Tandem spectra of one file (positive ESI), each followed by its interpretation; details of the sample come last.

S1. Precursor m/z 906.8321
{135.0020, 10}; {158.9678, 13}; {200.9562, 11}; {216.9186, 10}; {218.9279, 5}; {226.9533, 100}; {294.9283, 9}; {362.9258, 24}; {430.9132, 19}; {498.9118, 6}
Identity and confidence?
Likely salt cluster ion: C13H9O22F6Na12+. A better scan would help confirm this. (p = 0.74). Retention 9.7 min.

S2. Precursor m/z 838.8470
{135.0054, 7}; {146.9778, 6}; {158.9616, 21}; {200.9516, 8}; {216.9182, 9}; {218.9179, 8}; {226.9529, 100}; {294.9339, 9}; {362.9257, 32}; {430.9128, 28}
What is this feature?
Likely salt cluster ion: C12H8O20F6Na11+. (p = 0.89). Retention 9.7 min.

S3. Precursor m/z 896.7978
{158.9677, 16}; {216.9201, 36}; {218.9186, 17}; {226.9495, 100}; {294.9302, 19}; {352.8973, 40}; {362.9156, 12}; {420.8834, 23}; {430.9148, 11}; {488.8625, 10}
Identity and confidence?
Likely salt cluster ion: C12H12O24ClNa14+. A better scan would help confirm this. (p = 0.84). Retention 9.8 min.

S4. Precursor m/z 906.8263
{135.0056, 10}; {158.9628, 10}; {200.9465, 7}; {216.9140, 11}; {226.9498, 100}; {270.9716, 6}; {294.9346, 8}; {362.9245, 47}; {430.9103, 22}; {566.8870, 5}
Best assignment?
Likely salt cluster ion: C13H13O26Na14+. (p = 0.90). Retention 9.8 min.

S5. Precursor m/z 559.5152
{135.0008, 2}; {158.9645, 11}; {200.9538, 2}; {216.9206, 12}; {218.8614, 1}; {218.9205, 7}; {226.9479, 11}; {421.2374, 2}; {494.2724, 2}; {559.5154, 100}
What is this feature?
Reads as inorganic or metal-containing ion. (p = 0.80). Retention 9.8 min.

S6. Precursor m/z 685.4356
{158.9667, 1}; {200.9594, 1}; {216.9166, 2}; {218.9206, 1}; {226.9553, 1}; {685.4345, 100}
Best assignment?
Ion formula C42H63NaO4P+; adduct and structure open. Another ion of the same compound would help confirm this. Retention 9.8 min.

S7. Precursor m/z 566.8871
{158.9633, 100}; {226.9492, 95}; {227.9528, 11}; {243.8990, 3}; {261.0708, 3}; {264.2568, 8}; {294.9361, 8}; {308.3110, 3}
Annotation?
Reads as inorganic or metal-containing ion. (p = 0.80). Retention 9.9 min.

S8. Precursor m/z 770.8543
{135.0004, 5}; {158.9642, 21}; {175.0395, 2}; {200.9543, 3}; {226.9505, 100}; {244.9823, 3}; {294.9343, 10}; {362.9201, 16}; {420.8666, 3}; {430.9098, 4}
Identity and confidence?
Likely salt cluster ion: C11H7O18F6Na10+. (p = 0.90). Retention 9.9 min.

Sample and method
Source given for the study: animalia
Instrument: maXis
Preparation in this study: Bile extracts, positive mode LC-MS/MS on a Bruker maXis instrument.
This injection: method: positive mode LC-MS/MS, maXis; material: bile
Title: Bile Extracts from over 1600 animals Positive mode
Tags: Bile Acids, Animals, Bile Salts
Repository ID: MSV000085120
